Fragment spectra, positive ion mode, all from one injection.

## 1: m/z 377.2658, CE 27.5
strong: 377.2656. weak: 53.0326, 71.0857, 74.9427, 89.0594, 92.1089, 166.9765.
Low-mass fragments fit 89.0594 C4H9O2+, 71.0857 C5H11+. No formula scored well. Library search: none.

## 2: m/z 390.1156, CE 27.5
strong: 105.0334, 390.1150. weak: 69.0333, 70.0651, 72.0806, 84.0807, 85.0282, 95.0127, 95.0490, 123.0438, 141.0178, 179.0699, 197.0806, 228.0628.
Mass differences fit C6H10O5 to 228.0628. Low-mass fragments fit 95.0490 C6H7O+, 85.0282 C4H5O2+, 70.0651 C4H8N+. Tentative formulas, best first: C17H21NNaO8+, score 0.32. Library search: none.

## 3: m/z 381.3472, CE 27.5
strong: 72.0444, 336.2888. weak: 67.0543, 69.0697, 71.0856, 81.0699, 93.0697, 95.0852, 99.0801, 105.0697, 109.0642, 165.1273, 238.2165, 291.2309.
Mass differences fit C2H7N to 336.2888. Tentative formulas, best first: C23H45N2O2+, score 0.72. If C23H45N2O2+: peaks explained: 336.2888 C21H38NO2+, 238.2165 C15H28NO+, 165.1273 C11H17O+, 109.0642 C7H9O+, 105.0697 C8H9+, 99.0801 C6H11O+, 95.0852 C7H11+, 93.0697 C7H9+, 81.0699 C6H9+, 72.0444 C3H6NO+, 71.0856 C5H11+, 69.0697 C5H9+, 67.0543 C5H7+. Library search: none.

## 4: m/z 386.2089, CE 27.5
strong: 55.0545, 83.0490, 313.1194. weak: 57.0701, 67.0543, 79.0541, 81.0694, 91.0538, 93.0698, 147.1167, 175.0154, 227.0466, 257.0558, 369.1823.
Tentative composition C19H33NO5P+.
Peak formulas, by exact mass: 55.0545 C4H7+ | 57.0701 C4H9+ | 67.0543 C5H7+ | 79.0541 C6H7+ | 81.0694 C6H9+ | 83.0490 C5H7O+ | 91.0538 C7H7+ | 93.0698 C7H9+ | 147.1167 C11H15+ | 175.0154 C6H8O4P+ | 227.0466 C10H12O4P+ loss of C9H21NO | 313.1194 C15H22O5P+ loss of C4H11N | 369.1823 C19H30O5P+ loss of NH3

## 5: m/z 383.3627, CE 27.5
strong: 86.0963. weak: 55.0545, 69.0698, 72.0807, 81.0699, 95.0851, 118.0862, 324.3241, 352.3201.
Likely formula C23H46N2O2 ([M+H]+, ion C23H47N2O2+).
Peak formulas, by exact mass: 69.0698 C5H9+ | 72.0807 C4H10N+ | 86.0963 C5H12N+ | 118.0862 C5H12NO2+

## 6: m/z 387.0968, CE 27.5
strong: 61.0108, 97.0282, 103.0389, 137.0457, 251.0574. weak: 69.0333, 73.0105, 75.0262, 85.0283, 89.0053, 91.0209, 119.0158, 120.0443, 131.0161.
Tentative formulas, best first: C14H19N4O7S+, score 0.69. If right, neutral C14H18N4O7S, [M+H]+. If C14H19N4O7S+: fragment formulas: 251.0574 C9H15O6S+, 137.0457 C5H5N4O+, 131.0161 C5H7O2S+, 120.0443 C7H6NO+, 119.0158 C4H7O2S+, 103.0389 C4H7O3+, 97.0282 C5H5O2+, 91.0209 C3H7OS+, 89.0053 C3H5OS+, 85.0283 C4H5O2+, 75.0262 C3H7S+, 73.0105 C3H5S+, 69.0333 C4H5O+, 61.0108 C2H5S+. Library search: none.

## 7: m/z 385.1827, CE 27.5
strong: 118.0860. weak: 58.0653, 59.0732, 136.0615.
Low-mass fragments fit 118.0860 C5H12NO2+, 58.0653 C3H8N+. No formula scored well. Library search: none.

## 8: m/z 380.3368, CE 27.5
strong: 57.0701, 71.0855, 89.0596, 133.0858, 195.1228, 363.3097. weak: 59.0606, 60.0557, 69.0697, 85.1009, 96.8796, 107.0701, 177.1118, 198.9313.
Likely 3,6,9,12-Tetraoxatetracosan-1-ol, CCCCCCCCCCCCOCCOCCOCCOCCO or a close isomer (C20H42O5, [M+NH4]+).
Peak formulas, by exact mass: 57.0701 C4H9+ | 71.0855 C5H11+ | 85.1009 C6H13+ | 107.0701 C4H11O3+ | 195.1228 C8H19O5+ loss of C12H27N | 363.3097 C20H43O5+ loss of NH3
Candidates for C20H42O5 [M+NH4]+, with the chance of each: 3,6,9,12-Tetraoxatetracosan-1-ol, CCCCCCCCCCCCOCCOCCOCCOCCO 0.78 | 2-[2-[2-[2-(5-methylundecoxy)ethoxy]ethoxy]ethoxy]ethanol, CCCCCCC(C)CCCCOCCOCCOCCOCCO 0.05 | other 0.17

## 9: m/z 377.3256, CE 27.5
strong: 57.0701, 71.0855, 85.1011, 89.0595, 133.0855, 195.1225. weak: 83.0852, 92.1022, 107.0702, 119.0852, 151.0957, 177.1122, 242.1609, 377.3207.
Tentatively 2-[2-[2-(2-tridecoxyethoxy)ethoxy]ethoxy]ethanol, CCCCCCCCCCCCCOCCOCCOCCOCCO or a related isomer (C21H44O5, [M+H]+). Likely class: Organooxygen compounds.
Peak formulas, by exact mass: 57.0701 C4H9+ | 71.0855 C5H11+ | 85.1011 C6H13+ | 107.0702 C4H11O3+ | 195.1225 C8H19O5+ loss of C13H26
Candidates for C21H44O5 [M+H]+, with the chance of each: 2-[2-[2-(2-tridecoxyethoxy)ethoxy]ethoxy]ethanol, CCCCCCCCCCCCCOCCOCCOCCOCCO 0.58 | other 0.42

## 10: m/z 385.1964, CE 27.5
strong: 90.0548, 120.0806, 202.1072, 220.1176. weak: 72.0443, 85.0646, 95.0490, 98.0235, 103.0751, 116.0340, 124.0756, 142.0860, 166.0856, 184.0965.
Tentative composition C18H29N2O7+.
Peak formulas, by exact mass: 72.0443 C3H6NO+ | 85.0646 C5H9O+ | 90.0548 C3H8NO2+ | 95.0490 C6H7O+ | 98.0235 C4H4NO2+ | 103.0751 C5H11O2+ | 116.0340 C4H6NO3+ | 120.0806 C8H10N+ | 124.0756 C7H10NO+ | 142.0860 C7H12NO2+ | 166.0856 C9H12NO2+ | 184.0965 C9H14NO3+ | 202.1072 C9H16NO4+ loss of C9H13NO3 | 220.1176 C9H18NO5+ loss of C9H11NO2

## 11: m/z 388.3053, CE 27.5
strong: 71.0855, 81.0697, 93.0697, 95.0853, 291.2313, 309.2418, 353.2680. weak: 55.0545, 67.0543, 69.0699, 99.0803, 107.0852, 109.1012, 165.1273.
Likely formula C21H38O5 ([M+NH4]+, ion C21H42NO5+).
Peak formulas, by exact mass: 55.0545 C4H7+ | 67.0543 C5H7+ | 69.0699 C5H9+ | 71.0855 C5H11+ | 81.0697 C6H9+ | 93.0697 C7H9+ | 95.0853 C7H11+ | 99.0803 C6H11O+ | 107.0852 C8H11+ | 109.1012 C8H13+ | 165.1273 C11H17O+ | 291.2313 C19H31O2+ loss of C2H11NO3 | 309.2418 C19H33O3+ loss of C2H9NO2 | 353.2680 C21H37O4+ loss of H2O + NH3

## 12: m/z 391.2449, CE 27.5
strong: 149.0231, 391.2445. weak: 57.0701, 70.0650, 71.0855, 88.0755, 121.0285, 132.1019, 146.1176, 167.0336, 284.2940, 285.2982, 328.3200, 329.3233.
Low-mass fragments fit 88.0755 C4H10NO+, 71.0855 C5H11+, 70.0650 C4H8N+, 57.0701 C4H9+. No formula scored well. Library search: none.

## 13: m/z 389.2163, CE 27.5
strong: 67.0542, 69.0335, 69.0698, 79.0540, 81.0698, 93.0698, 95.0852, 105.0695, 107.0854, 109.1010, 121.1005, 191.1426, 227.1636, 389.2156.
Mass differences fit C6H10O5 to 227.1636. Low-mass fragments fit 121.1005 C9H13+, 109.1010 C8H13+, 107.0854 C8H11+, 105.0695 C8H9+, 95.0852 C7H11+, 93.0698 C7H9+, 81.0698 C6H9+, 79.0540 C6H7+, 69.0698 C5H9+, 69.0335 C4H5O+, 67.0542 C5H7+. No formula scored well. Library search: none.

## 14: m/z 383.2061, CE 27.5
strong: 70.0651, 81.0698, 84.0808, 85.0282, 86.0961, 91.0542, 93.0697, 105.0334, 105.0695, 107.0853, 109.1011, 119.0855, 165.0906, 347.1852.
Mass differences fit 2 H2O to 347.1852. Low-mass fragments fit 119.0855 C9H11+, 109.1011 C8H13+, 107.0853 C8H11+, 105.0695 C8H9+, 93.0697 C7H9+, 91.0542 C7H7+, 86.0961 C5H12N+, 85.0282 C4H5O2+, 84.0808 C5H10N+, 81.0698 C6H9+, 70.0651 C4H8N+. No formula scored well. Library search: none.

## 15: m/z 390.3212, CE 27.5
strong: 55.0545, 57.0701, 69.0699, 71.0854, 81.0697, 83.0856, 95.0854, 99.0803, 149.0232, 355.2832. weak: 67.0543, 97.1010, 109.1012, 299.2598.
Likely formula C21H40O5 ([M+NH4]+, ion C21H44NO5+).
Peak formulas, by exact mass: 55.0545 C4H7+ | 57.0701 C4H9+ | 67.0543 C5H7+ | 69.0699 C5H9+ | 71.0854 C5H11+ | 81.0697 C6H9+ | 83.0856 C6H11+ | 95.0854 C7H11+ | 97.1010 C7H13+ | 99.0803 C6H11O+ | 109.1012 C8H13+ | 299.2598 C21H33N+• | 355.2832 C21H39O4+ loss of H2O + NH3

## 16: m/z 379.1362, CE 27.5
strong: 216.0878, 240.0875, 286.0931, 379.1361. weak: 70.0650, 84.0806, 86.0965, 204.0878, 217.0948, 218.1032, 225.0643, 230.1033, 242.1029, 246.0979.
Likely formula C15H18N6O6 ([M+H]+, ion C15H19N6O6+).
Peak formulas, by exact mass: 70.0650 C4H8N+ | 84.0806 C5H10N+ | 86.0965 C5H12N+ | 204.0878 C9H10N5O+ loss of C6H9NO5 | 216.0878 C10H10N5O+ loss of C5H9NO5 | 218.1032 C10H12N5O+ loss of C5H7NO5 | 230.1033 C11H12N5O+ loss of C4H7NO5 | 240.0875 C12H10N5O+ loss of C3H9NO5 | 246.0979 C11H12N5O2+ loss of C4H7NO4 | 286.0931 C13H12N5O3+ loss of C2H7NO3 | 379.1361 C15H19N6O6+ (precursor)
Candidates for C15H18N6O6 [M+H]+, with the chance of each: COC(=O)NC(C(=O)O)C(O)Cc1c(C)nc2n(C)c3nc[nH]c3c(=O)n12 (in silico) 0.22 | other 0.78

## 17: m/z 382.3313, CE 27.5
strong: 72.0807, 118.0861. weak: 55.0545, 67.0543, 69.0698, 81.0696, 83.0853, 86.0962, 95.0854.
Tentatively the lipid FA 18:1 amide of valine (C23H43NO3, [M+H]+).
Peak formulas, by exact mass: 55.0545 C4H7+ | 67.0543 C5H7+ | 69.0698 C5H9+ | 72.0807 C4H10N+ | 81.0696 C6H9+ | 86.0962 C5H12N+ | 118.0861 C5H12NO2+

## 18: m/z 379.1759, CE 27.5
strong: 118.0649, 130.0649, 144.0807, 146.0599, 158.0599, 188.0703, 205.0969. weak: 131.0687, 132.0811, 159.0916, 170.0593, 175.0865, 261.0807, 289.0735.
Tentative composition C21H23N4O3+.
Peak formulas, by exact mass: 118.0649 C8H8N+ | 130.0649 C9H8N+ | 132.0811 C9H10N+ | 144.0807 C10H10N+ | 146.0599 C9H8NO+ | 158.0599 C10H8NO+ | 159.0916 C10H11N2+ | 170.0593 C11H8NO+ | 175.0865 C10H11N2O+ | 188.0703 C11H10NO2+ loss of C10H13N3O | 205.0969 C11H13N2O2+ loss of C10H10N2O
Candidates for C21H19N3O3 [M+NH4]+, with the chance of each: Indole-3-acetyl-L-tryptophan, O=C(Cc1c[nH]c2ccccc12)NC(Cc1c[nH]c2ccccc12)C(=O)O 0.30 | other 0.70

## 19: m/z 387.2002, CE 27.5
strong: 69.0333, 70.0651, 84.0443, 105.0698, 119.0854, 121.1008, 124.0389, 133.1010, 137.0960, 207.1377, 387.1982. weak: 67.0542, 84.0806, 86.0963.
Mass differences fit C6H12O6 to 207.1377. Low-mass fragments fit 137.0960 C9H13O+, 133.1010 C10H13+, 124.0389 C6H6NO2+, 121.1008 C9H13+, 119.0854 C9H11+, 105.0698 C8H9+, 86.0963 C5H12N+, 84.0806 C5H10N+, 84.0443 C4H6NO+, 70.0651 C4H8N+, 69.0333 C4H5O+, 67.0542 C5H7+. No formula scored well. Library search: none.

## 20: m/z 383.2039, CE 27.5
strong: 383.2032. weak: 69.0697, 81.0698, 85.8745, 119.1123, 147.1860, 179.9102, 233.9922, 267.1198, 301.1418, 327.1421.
Tentative composition C18H32NaO7+.
Peak formulas, by exact mass: 69.0697 C5H9+ | 81.0698 C6H9+ | 267.1198 C12H20NaO5+ loss of C6H12O2 | 327.1421 C14H24NaO7+ loss of C4H8 | 383.2032 C18H32NaO7+ (precursor)

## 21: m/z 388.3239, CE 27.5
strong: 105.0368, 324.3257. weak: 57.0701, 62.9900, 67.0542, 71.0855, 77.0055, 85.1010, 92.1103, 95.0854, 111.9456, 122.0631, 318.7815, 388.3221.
Tentative formulas, best first: C22H46NO2S+, score 0.76. If right, neutral C22H45NO2S, [M+H]+. If C22H46NO2S+: fragment formulas: 324.3257 C21H42NO+, 122.0631 C4H12NOS+, 105.0368 C4H9OS+, 85.1010 C6H13+, 71.0855 C5H11+, 67.0542 C5H7+, 57.0701 C4H9+. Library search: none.

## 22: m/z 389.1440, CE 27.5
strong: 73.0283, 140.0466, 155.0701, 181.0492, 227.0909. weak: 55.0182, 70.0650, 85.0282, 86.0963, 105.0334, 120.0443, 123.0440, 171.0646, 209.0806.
Mass differences fit C6H10O5 to 227.0909, C6H12O6 to 209.0806. Low-mass fragments fit 155.0701 C8H11O3+, 123.0440 C7H7O2+, 86.0963 C5H12N+, 85.0282 C4H5O2+, 73.0283 C3H5O2+, 70.0650 C4H8N+, 55.0182 C3H3O+. No formula scored well. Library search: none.

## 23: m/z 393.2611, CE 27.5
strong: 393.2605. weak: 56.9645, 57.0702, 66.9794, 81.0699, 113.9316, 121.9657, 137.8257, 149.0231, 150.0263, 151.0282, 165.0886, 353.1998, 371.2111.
Low-mass fragments fit 81.0699 C6H9+, 57.0702 C4H9+. No formula scored well. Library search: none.

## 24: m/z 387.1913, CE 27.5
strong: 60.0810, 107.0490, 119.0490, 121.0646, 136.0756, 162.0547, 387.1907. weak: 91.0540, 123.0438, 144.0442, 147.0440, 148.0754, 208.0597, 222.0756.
Likely formula C21H27N2O5 ([M]+, ion C21H27N2O5+).
Peak formulas, by exact mass: 60.0810 C3H10N+ | 91.0540 C7H7+ | 107.0490 C7H7O+ | 119.0490 C8H7O+ | 121.0646 C8H9O+ | 123.0438 C7H7O2+ | 136.0756 C8H10NO+ | 144.0442 C9H6NO+ | 147.0440 C9H7O2+ | 148.0754 C9H10NO+ | 162.0547 C9H8NO2+ | 208.0597 C10H10NO4+ loss of C11H17NO | 222.0756 C11H12NO4+ loss of C10H15NO | 387.1907 C21H27N2O5+ (precursor)
Candidates for C21H27N2O5 [M]+, with the chance of each: C[N+](C)(C)C(Cc1ccc(O)cc1)C(=O)NC(Cc1ccc(O)cc1)C(=O)O (in silico) 0.22 | other 0.78

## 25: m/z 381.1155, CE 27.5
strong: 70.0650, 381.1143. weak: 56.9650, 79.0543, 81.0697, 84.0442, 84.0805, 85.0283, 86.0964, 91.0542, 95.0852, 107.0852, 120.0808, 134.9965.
Low-mass fragments fit 120.0808 C8H10N+, 107.0852 C8H11+, 95.0852 C7H11+, 91.0542 C7H7+, 86.0964 C5H12N+, 85.0283 C4H5O2+, 84.0805 C5H10N+, 84.0442 C4H6NO+, 81.0697 C6H9+, 79.0543 C6H7+, 70.0650 C4H8N+. No formula scored well. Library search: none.

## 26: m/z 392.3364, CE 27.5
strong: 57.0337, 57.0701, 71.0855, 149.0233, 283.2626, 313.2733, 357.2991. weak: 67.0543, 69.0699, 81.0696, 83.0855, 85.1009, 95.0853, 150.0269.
Mass differences fit H2O + NH3 to 357.2991. Tentative formulas, best first: C21H46NO5+, score 0.78. If right, neutral C21H42O5, [M+NH4]+. If C21H46NO5+: main product ions: 357.2991 C21H41O4+, 313.2733 C19H37O3+, 283.2626 C18H35O2+, 95.0853 C7H11+, 85.1009 C6H13+, 83.0855 C6H11+, 81.0696 C6H9+, 71.0855 C5H11+, 69.0699 C5H9+, 67.0543 C5H7+, 57.0701 C4H9+, 57.0337 C3H5O+. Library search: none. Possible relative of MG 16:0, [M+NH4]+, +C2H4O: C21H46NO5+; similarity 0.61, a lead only.

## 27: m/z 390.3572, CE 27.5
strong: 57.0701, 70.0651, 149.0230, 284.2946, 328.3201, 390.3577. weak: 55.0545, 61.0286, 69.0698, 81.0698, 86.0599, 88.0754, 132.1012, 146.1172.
Likely CCCCCCCCCCCCCCN(CCOCCO)CCOCCO or a close isomer (C22H47NO4, [M+H]+).
Peak formulas, by exact mass: 55.0545 C4H7+ | 57.0701 C4H9+ | 61.0286 C2H5O2+ | 69.0698 C5H9+ | 70.0651 C4H8N+ | 81.0698 C6H9+ | 86.0599 C4H8NO+ | 88.0754 C4H10NO+ | 132.1012 C6H14NO2+ | 146.1172 C7H16NO2+ | 284.2946 C18H38NO+ loss of C4H10O3 | 328.3201 C20H42NO2+ loss of C2H6O2 | 390.3577 C22H48NO4+ (precursor)
Candidates for C22H47NO4 [M+H]+, with the chance of each: CCCCCCCCCCCCCCN(CCOCCO)CCOCCO 0.70 | other 0.30

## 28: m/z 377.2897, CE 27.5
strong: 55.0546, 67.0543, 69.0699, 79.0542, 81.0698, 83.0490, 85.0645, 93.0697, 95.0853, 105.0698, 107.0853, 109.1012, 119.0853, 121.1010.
Low-mass fragments fit 121.1010 C9H13+, 119.0853 C9H11+, 109.1012 C8H13+, 107.0853 C8H11+, 105.0698 C8H9+, 95.0853 C7H11+, 93.0697 C7H9+, 85.0645 C5H9O+, 83.0490 C5H7O+, 81.0698 C6H9+, 79.0542 C6H7+, 69.0699 C5H9+, 67.0543 C5H7+, 55.0546 C4H7+. No formula scored well. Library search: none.

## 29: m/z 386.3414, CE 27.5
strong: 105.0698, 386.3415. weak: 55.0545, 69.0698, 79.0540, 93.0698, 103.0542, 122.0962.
Tentatively the lipid FA 18:1 amide of phenethylamine (C26H43NO, [M+H]+).
Peak formulas, by exact mass: 55.0545 C4H7+ | 69.0698 C5H9+ | 79.0540 C6H7+ | 105.0698 C8H9+ | 122.0962 C8H12N+ | 386.3415 C26H44NO+ (precursor)

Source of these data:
Organism listed for the study: Triticum aestivum
Instrument: Q Exactive
Study: Reference metabolome of Triticum aestivum, several tissues, redundant spectra removed
